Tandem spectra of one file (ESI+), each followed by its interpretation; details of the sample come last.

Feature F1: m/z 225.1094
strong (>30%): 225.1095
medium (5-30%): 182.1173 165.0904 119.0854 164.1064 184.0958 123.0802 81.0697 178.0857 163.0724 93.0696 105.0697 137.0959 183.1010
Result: Best ion formula, uncertain: C10H18NaO4+. Confidence 0.59. Retention 136 s.

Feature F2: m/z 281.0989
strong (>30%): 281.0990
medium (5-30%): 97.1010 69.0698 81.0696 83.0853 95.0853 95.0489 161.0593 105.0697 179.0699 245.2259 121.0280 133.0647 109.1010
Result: Main product ions: 97.1010 C7H13+, 69.0698 C5H9+. C12H18NaO6+; most likely C12H18O6 as [M+Na]+. No structure assigned. Confidence 0.73. Retention 136 s.

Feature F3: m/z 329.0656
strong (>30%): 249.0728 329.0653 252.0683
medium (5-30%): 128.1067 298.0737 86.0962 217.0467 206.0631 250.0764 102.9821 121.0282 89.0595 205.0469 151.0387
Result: Small ions: 128.1067 C7H14NO+, 89.0595 C4H9O2+, 86.0962 C5H12N+. No formula scored well. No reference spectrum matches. Retention 137 s.

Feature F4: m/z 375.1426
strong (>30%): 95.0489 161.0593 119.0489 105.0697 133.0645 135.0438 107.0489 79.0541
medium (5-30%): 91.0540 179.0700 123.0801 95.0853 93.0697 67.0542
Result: Best ion formula, uncertain: C20H23O7+. Confidence 0.81. Retention 137 s.

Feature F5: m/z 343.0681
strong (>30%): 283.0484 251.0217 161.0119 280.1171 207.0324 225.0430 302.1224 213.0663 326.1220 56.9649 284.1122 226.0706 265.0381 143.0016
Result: Likely metal adduct ion. A better scan would help confirm this. Confidence 0.61. Retention 154 s.

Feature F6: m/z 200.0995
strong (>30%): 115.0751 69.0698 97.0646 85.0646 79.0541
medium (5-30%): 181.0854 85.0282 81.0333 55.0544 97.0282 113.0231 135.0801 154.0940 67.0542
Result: Mass differences fit CH2O2 to 154.0940. C10H15O4+; most likely C10H14O4 as [M+H]+. No structure assigned. What was isolated is the M+1 isotope of that ion. Confidence 0.89. Retention 156 s.

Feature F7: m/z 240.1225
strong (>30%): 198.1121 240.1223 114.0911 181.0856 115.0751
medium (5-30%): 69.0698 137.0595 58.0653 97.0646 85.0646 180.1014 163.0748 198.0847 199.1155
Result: Mass differences fit C2H2O to 198.1121, C2H4O2 to 180.1014. Peaks explained: 198.1121 C10H16NO3+, 181.0856 C10H13O3+, 115.0751 C6H11O2+, 114.0911 C6H12NO+. C12H18NO4+; most likely C12H17NO4 as [M+H]+. No structure assigned. Confidence 0.75. Retention 158 s.

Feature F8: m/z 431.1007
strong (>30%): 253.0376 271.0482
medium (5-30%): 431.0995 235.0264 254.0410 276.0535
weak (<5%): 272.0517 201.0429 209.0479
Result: Ranked ion formulas (unconfirmed): C19H19N4O6S+ (100% of fragment height). Top candidate: [M+H]+ of C19H18N4O6S. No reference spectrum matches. Retention 160 s.

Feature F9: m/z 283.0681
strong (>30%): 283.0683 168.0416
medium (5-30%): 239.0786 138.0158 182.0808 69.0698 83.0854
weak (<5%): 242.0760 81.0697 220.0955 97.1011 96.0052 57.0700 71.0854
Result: Mass differences fit CO2 to 239.0786. Fragments: 239.0786 C12H12N2NaO2+, 168.0416 C9H7NNaO+, 138.0158 C4H5NNaO3+. Best ion formula, uncertain: C13H12N2NaO4+. Confidence 0.56. Retention 165 s.

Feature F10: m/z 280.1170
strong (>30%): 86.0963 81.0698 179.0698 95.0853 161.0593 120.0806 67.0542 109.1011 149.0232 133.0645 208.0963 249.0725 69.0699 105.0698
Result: Main product ions: 179.0698 C10H11O3+, 95.0853 C7H11+, 86.0963 C5H12N+, 81.0698 C6H9+. Best ion formula, uncertain: C14H18NO5+. Confidence 0.64. Retention 165 s.
Chance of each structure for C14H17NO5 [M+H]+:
C=C1C(O)C2(C(=O)N1OC)C(=CCC)C=CC(=O)C2O (0.20)
other (0.80)

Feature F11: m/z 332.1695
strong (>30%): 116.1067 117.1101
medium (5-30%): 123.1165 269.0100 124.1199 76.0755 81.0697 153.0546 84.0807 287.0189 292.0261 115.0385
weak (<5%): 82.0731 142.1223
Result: Small ions: 153.0546 C8H9O3+, 123.1165 C9H15+, 116.1067 C6H14NO+, 81.0697 C6H9+, 76.0755 C3H10NO+. No formula scored well. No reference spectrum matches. Retention 166 s.

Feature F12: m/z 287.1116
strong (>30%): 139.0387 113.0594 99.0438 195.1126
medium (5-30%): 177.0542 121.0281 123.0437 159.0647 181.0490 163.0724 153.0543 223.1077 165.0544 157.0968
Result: C13H19O7+; most likely C13H18O7 as [M+H]+. No structure assigned. Confidence 0.89. Retention 168 s.

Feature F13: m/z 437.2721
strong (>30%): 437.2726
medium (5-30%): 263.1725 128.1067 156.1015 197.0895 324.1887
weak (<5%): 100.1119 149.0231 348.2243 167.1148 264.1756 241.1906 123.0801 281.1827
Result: Best ion formula, uncertain: C20H38N4NaO5+. Confidence 0.69. Retention 173 s.

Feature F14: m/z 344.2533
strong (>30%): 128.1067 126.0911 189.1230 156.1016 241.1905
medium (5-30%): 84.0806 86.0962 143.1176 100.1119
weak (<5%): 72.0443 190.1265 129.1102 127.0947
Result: Best ion formula, uncertain: C17H34N3O4+. Confidence 0.51. Retention 177 s.

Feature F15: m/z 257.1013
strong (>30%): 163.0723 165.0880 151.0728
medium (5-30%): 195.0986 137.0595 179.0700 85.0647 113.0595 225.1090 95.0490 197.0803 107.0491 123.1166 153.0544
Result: Mass differences fit C6H10O5 to 95.0490. The ion is C12H17O6+. A better scan would help confirm this. Some main peaks are unassigned, so the spectrum may be mixed. Retention 178 s.

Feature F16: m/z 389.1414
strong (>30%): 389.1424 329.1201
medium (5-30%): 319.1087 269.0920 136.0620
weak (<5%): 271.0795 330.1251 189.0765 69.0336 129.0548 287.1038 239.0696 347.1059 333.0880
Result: Mass differences fit C2H4O2 to 329.1201. C15H26NaO10+; most likely C15H26O10 as [M+Na]+. No structure assigned. Likely class: Glycerolipids. A better scan would help confirm this. Confidence 0.91. Retention 180 s.
Chance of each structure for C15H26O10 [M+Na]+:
CC(=O)OCC(O)COCC(COCC(O)COC(C)=O)OC(C)=O (0.17)
CC(=O)OCC(COCC(COCC(O)CO)OC(C)=O)OC(C)=O (in silico) (0.12)
CC(=O)OCC(CO)OCC(CO)OCC(COC(C)=O)OC(C)=O (0.05)
other (0.66)

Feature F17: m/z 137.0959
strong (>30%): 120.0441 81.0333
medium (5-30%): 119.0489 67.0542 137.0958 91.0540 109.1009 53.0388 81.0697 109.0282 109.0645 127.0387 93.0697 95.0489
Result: Mass differences fit C2H6O to 91.0540, C4H8 to 81.0333. The ion is C9H13O+. Some main peaks are unassigned, so the spectrum may be mixed. Retention 189 s.

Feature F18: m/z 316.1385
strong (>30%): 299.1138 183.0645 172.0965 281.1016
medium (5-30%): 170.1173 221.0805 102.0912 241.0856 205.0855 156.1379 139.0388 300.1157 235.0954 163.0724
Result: Mass differences fit H2O + NH3 to 281.1016. Peaks explained: 183.0645 C9H11O4+, 172.0965 C8H14NO3+. The ion is C14H22NO7+. Confidence 1.00. Retention 194 s.

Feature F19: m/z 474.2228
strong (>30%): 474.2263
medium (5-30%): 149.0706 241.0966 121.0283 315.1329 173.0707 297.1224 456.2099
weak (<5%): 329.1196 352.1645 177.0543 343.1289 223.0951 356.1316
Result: Ranked ion formulas (unconfirmed): C24H32N3O7+ (83% of fragment height). Top candidate: [M+H]+ of C24H31N3O7. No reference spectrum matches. Retention 194 s.

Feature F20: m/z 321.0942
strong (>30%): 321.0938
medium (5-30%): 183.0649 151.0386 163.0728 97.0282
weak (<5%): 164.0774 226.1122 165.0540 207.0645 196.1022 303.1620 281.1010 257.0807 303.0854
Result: Best ion formula, uncertain: C14H18NaO7+. A better scan would help confirm this. Confidence 0.80. Retention 197 s.

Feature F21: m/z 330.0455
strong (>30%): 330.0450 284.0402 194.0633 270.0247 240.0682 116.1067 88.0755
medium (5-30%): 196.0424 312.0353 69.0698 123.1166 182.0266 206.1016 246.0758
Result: Mass differences fit H2O to 312.0353, CH2O2 to 284.0402, C2H4O2 to 270.0247. C13H16NO5S2+; most likely C13H15NO5S2 as [M+H]+. No structure assigned. Confidence 0.85. Retention 198 s.

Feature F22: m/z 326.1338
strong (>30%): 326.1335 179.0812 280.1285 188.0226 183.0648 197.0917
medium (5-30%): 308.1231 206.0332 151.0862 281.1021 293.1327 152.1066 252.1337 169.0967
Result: Mass differences fit H2O to 308.1231, CH2O2 to 280.1285, C2H2O3 to 252.1337, C5H7NO3 to 197.0917. C14H20N3O6+; most likely C14H19N3O6 as [M+H]+. No structure assigned. Likely class: Carboxylic acids and derivatives. Confidence 0.75. Retention 203 s.

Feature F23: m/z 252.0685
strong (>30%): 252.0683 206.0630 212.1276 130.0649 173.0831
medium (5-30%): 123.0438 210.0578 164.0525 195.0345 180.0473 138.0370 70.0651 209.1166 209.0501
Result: Mass differences fit C2H2O to 210.0578, CH2O2 to 206.0630. C12H14NO3S+; most likely C12H13NO3S as [M+H]+. No structure assigned. Confidence 0.73. Retention 215 s.

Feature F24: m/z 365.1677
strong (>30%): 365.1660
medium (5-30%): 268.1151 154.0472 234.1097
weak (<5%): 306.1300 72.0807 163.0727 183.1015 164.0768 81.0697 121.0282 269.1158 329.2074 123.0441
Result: Fragments: 306.1300 C14H21NNaO5+, 268.1151 C11H19NNaO5+, 234.1097 C11H17NNaO3+, 154.0472 C5H9NNaO3+. C16H26N2NaO6+; most likely C16H26N2O6 as [M+Na]+. No structure assigned. Likely class: Carboxylic acids and derivatives. Confidence 0.87. Retention 217 s.

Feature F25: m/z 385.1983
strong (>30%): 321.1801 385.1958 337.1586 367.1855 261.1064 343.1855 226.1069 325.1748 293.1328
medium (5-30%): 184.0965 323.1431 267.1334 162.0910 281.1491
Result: No formula scored well. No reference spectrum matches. Retention 218 s.

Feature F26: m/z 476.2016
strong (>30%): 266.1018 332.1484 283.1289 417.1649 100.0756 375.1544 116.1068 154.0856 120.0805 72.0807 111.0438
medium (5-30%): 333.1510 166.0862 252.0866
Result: Best ion formula, uncertain: C23H30N3O8+. Confidence 0.77. Retention 220 s.

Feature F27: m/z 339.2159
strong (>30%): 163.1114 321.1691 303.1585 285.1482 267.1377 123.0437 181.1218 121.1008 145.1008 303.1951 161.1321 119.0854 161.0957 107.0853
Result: Mass differences fit 2 H2O to 303.1951. Fragments: 303.1951 C19H27O3+, 181.1218 C11H17O2+, 163.1114 C11H15O+, 145.1008 C11H13+, 123.0437 C7H7O2+, 121.1008 C9H13+. C19H31O5+; most likely C19H30O5 as [M+H]+. No structure assigned. Confidence 0.80. Retention 225 s.

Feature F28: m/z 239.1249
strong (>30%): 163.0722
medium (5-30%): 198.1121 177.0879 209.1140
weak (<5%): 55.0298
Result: Ranked ion formulas (unconfirmed): C11H20NaO4+ (57% of fragment height). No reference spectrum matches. Retention 225 s.

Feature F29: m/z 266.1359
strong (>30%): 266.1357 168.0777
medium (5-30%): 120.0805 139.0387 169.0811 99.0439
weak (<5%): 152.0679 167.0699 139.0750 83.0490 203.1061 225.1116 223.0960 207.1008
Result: Best ion formula, uncertain: C12H21NNaO4+. This ion alone may not settle the call. Confidence 0.86. Retention 226 s.

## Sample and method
Source: Alternaria
Mass spectrometer: Q Exactive
Method: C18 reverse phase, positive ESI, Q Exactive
Extract: ethyl acetate
Material: fungal culture extract
Time: 3 weeks
Dataset: Chemical and Genetic Fungal Diversity
Accession: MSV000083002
